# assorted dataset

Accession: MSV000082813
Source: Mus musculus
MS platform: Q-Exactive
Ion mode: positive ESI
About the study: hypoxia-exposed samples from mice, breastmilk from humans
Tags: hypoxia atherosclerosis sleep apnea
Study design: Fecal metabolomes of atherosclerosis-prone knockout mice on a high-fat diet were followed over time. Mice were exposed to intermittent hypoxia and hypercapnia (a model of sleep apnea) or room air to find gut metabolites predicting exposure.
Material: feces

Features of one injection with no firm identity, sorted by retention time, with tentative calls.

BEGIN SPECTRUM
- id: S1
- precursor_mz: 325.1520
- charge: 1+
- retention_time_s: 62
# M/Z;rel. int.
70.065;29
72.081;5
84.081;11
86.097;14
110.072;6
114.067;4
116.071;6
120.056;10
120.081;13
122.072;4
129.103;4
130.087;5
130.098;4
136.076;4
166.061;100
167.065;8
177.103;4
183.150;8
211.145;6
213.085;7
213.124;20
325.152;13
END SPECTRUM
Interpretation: Best ion formula, uncertain: C14H21N4O5+. Likely class: Carboxylic acids and derivatives.
Fragment ions: m/z 325.152 C14H21N4O5+ precursor; m/z 213.124 C10H17N2O3+; m/z 211.145 C11H19N2O2+; m/z 183.150 C10H19N2O+; m/z 177.103 C10H13N2O+; m/z 166.061 C7H8N3O2+; m/z 130.087 C6H12NO2+; m/z 122.072 C6H8N3+; m/z 120.081 C8H10N+; m/z 120.056 C6H6N3+; m/z 116.071 C5H10NO2+; m/z 110.072 C5H8N3+; m/z 86.097 C5H12N+; m/z 84.081 C5H10N+; m/z 72.081 C4H10N+; m/z 70.065 C4H8N+

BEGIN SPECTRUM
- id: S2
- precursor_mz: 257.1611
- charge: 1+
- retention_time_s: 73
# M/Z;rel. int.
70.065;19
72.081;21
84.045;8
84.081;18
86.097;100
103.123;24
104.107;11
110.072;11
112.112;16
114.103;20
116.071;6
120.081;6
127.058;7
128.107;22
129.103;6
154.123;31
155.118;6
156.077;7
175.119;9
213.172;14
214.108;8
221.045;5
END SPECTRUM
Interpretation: Best ion formula, uncertain: C11H21N4O3+. This spectrum alone may not be enough to confirm it.
Fragment ions: m/z 213.172 C10H21N4O+; m/z 175.119 C6H15N4O2+; m/z 156.077 C6H10N3O2+; m/z 155.118 C8H15N2O+; m/z 154.123 C9H16NO+; m/z 129.103 C6H13N2O+; m/z 128.107 C7H14NO+; m/z 120.081 C8H10N+; m/z 116.071 C5H10NO2+; m/z 114.103 C5H12N3+; m/z 112.112 C7H14N+; m/z 110.072 C5H8N3+; m/z 104.107 C5H14NO+; m/z 103.123 C5H15N2+; m/z 86.097 C5H12N+; m/z 84.081 C5H10N+; m/z 84.045 C4H6NO+; m/z 72.081 C4H10N+; m/z 70.065 C4H8N+

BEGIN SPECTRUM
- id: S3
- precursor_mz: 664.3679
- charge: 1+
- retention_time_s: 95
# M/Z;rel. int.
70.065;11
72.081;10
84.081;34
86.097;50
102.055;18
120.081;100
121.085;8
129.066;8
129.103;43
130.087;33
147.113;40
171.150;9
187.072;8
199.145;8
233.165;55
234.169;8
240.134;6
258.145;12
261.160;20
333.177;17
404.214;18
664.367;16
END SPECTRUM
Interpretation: Best ion formula, uncertain: C31H50N7O9+.
Fragment ions: m/z 664.367 C31H50N7O9+ precursor; m/z 404.214 C16H30N5O7+; m/z 333.177 C13H25N4O6+; m/z 261.160 C15H21N2O2+; m/z 258.145 C11H20N3O4+; m/z 240.134 C11H18N3O3+; m/z 233.165 C14H21N2O+; m/z 199.145 C10H19N2O2+; m/z 187.072 C7H11N2O4+; m/z 171.150 C9H19N2O+; m/z 147.113 C6H15N2O2+; m/z 130.087 C6H12NO2+; m/z 129.103 C6H13N2O+; m/z 129.066 C5H9N2O2+; m/z 120.081 C8H10N+; m/z 102.055 C4H8NO2+; m/z 86.097 C5H12N+; m/z 84.081 C5H10N+; m/z 72.081 C4H10N+; m/z 70.065 C4H8N+

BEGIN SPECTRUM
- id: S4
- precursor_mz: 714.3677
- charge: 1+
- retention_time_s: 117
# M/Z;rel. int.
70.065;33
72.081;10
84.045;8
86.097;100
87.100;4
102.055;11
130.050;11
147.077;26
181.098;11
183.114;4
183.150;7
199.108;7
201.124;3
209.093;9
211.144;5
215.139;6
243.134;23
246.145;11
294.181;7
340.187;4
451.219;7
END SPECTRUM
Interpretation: Ion C31H52N7O12+, likely [M+H]+ of C31H51N7O12; structure open. Likely class: Polypeptides.
Fragment ions: m/z 294.181 C15H24N3O3+; m/z 246.145 C10H20N3O4+; m/z 243.134 C11H19N2O4+; m/z 215.139 C10H19N2O3+; m/z 211.144 C11H19N2O2+; m/z 209.093 C10H13N2O3+; m/z 199.108 C9H15N2O3+; m/z 183.150 C10H19N2O+; m/z 183.114 C9H15N2O2+; m/z 181.098 C9H13N2O2+; m/z 147.077 C5H11N2O3+; m/z 130.050 C5H8NO3+; m/z 102.055 C4H8NO2+; m/z 86.097 C5H12N+; m/z 84.045 C4H6NO+; m/z 72.081 C4H10N+; m/z 70.065 C4H8N+

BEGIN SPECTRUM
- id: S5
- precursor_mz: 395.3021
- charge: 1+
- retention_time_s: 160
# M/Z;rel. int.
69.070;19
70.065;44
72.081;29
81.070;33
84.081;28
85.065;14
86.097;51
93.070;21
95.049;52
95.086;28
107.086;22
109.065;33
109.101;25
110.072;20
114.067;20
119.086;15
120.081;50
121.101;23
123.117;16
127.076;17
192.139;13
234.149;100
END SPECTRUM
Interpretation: Tentative formulas, best first: C21H39N4O3+ (100% of fragment height). Top candidate: [M+H]+ of C21H38N4O3. Assuming C21H39N4O3+: fragments: 234.149 C14H20NO2+, 192.139 C12H18NO+, 127.076 C7H11O2+, 123.117 C9H15+, 121.101 C9H13+, 120.081 C8H10N+, 119.086 C9H11+, 114.067 C4H8N3O+, 110.072 C5H8N3+, 109.101 C8H13+, 109.065 C7H9O+, 107.086 C8H11+, 95.086 C7H11+, 95.049 C6H7O+, 93.070 C7H9+, 86.097 C5H12N+, 85.065 C5H9O+, 84.081 C5H10N+, 81.070 C6H9+, 72.081 C4H10N+, 70.065 C4H8N+, 69.070 C5H9+.

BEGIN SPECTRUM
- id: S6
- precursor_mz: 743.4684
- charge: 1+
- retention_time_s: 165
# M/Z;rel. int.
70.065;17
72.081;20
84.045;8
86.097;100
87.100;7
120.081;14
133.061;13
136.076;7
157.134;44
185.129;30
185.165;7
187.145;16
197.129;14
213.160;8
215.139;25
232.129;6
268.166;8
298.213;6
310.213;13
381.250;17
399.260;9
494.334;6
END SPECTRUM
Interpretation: Ion C34H63N8O10+, likely [M+H]+ of C34H62N8O10; structure open. Likely class: Carboxylic acids and derivatives.
Fragment ions: m/z 310.213 C16H28N3O3+; m/z 298.213 C15H28N3O3+; m/z 268.166 C13H22N3O3+; m/z 232.129 C9H18N3O4+; m/z 215.139 C10H19N2O3+; m/z 213.160 C11H21N2O2+; m/z 197.129 C10H17N2O2+; m/z 187.145 C9H19N2O2+; m/z 185.165 C10H21N2O+; m/z 185.129 C9H17N2O2+; m/z 157.134 C8H17N2O+; m/z 136.076 C8H10NO+; m/z 133.061 C4H9N2O3+; m/z 120.081 C8H10N+; m/z 86.097 C5H12N+; m/z 84.045 C4H6NO+; m/z 72.081 C4H10N+; m/z 70.065 C4H8N+

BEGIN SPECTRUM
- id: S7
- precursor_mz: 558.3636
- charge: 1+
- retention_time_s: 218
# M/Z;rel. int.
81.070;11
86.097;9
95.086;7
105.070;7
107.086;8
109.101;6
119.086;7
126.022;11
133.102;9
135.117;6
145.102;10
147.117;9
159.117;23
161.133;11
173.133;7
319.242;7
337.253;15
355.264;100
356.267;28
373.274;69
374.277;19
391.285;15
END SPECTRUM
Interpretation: Ion C29H52NO9+, likely [M+NH4]+ of C29H48O9; structure open. Some main peaks are unassigned, so the spectrum may be mixed.

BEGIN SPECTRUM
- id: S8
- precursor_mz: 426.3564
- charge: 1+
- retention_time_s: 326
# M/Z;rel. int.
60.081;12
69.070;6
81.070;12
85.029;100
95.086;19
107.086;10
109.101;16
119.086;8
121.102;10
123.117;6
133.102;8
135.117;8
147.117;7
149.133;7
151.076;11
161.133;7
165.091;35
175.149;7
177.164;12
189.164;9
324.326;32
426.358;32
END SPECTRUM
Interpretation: Ion formula C25H48NO4+; adduct and structure open. Likely class: Fatty Acyls. A better scan would help confirm this.
Fragment ions: m/z 426.358 C25H48NO4+ precursor; m/z 324.326 C21H42NO+; m/z 189.164 C14H21+; m/z 177.164 C13H21+; m/z 175.149 C13H19+; m/z 165.091 C10H13O2+; m/z 161.133 C12H17+; m/z 151.076 C9H11O2+; m/z 149.133 C11H17+; m/z 147.117 C11H15+; m/z 135.117 C10H15+; m/z 133.102 C10H13+; m/z 123.117 C9H15+; m/z 121.102 C9H13+; m/z 119.086 C9H11+; m/z 109.101 C8H13+; m/z 107.086 C8H11+; m/z 95.086 C7H11+; m/z 85.029 C4H5O2+; m/z 81.070 C6H9+; m/z 69.070 C5H9+; m/z 60.081 C3H10N+

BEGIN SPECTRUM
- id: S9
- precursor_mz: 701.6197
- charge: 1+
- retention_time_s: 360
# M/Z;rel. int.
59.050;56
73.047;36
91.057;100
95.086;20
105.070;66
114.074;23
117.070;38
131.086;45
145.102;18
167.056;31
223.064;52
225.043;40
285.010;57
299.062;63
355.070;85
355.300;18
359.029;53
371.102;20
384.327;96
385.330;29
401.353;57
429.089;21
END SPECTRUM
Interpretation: Reads as siloxane background ion.

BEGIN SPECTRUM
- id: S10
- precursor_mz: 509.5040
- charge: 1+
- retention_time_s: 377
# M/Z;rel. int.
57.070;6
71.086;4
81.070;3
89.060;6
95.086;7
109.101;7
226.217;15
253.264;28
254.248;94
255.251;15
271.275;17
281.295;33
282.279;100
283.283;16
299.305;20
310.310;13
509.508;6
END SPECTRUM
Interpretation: [M+H]+ of C32H64N2O2; probably N-[2-(tetradecanoylamino)ethyl]hexadecanamide, CCCCCCCCCCCCCCCC(=O)NCCNC(=O)CCCCCCCCCCCCC or a near isomer.
Possible structures for C32H64N2O2 [M+H]+ (probability): N-[2-(tetradecanoylamino)ethyl]hexadecanamide, CCCCCCCCCCCCCCCC(=O)NCCNC(=O)CCCCCCCCCCCCC, p=78%; none of these, p=22%
Fragment ions: m/z 509.508 C32H65N2O2+ precursor; m/z 310.310 C20H40NO+; m/z 299.305 C18H39N2O+; m/z 282.279 C18H36NO+; m/z 281.295 C18H37N2+; m/z 271.275 C16H35N2O+; m/z 254.248 C16H32NO+; m/z 253.264 C16H33N2+; m/z 226.217 C14H28NO+; m/z 109.101 C8H13+; m/z 95.086 C7H11+; m/z 57.070 C4H9+

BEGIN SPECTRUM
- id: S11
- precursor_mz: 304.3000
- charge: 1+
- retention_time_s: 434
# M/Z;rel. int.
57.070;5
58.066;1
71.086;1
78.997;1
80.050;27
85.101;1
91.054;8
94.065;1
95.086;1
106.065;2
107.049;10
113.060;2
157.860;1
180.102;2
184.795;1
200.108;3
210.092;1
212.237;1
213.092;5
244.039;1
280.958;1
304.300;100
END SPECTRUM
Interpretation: [M]+ of C21H38N; a weak lead is Benzododecinium, CCCCCCCCCCCC[N+](C)(C)Cc1ccccc1 or something close to it.
Possible structures for C21H38N [M]+ (probability): Benzododecinium, CCCCCCCCCCCC[N+](C)(C)Cc1ccccc1, p=56%; none of these, p=44%
Fragment ions: m/z 304.300 C21H38N+ precursor; m/z 212.237 C14H30N+; m/z 106.065 C7H8N+; m/z 95.086 C7H11+; m/z 94.065 C6H8N+; m/z 91.054 C7H7+; m/z 85.101 C6H13+; m/z 80.050 C5H6N+; m/z 71.086 C5H11+; m/z 58.066 C3H8N+; m/z 57.070 C4H9+

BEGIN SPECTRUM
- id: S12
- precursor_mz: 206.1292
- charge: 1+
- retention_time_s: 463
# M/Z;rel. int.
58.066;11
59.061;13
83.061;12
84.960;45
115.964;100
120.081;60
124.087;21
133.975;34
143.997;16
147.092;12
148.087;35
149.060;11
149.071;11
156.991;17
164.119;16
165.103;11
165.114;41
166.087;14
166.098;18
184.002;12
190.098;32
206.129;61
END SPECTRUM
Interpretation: Neutral losses: C2H2O to 164.119. Fragments with one fitting formula: 166.098 C8H12N3O+, 165.114 C8H13N4+, 165.103 C9H13N2O+, 164.119 C9H14N3+, 148.087 C8H10N3+, 147.092 C9H11N2+, 124.087 C6H10N3+, 120.081 C8H10N+, 83.061 C4H7N2+, 59.061 C2H7N2+, 58.066 C3H8N+.

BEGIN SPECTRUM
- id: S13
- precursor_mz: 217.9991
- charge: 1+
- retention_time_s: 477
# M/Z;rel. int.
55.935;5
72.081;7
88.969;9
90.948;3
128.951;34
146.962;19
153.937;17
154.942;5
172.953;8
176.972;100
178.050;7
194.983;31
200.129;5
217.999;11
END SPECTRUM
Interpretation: Reads as inorganic or metal-containing ion.

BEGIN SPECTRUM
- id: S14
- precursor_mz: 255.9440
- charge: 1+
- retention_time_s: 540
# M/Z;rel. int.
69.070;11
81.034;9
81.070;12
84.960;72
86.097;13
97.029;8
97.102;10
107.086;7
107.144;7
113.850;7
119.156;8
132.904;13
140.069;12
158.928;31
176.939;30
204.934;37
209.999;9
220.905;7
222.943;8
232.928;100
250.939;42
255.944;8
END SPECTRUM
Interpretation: Reads as inorganic or metal-containing ion.
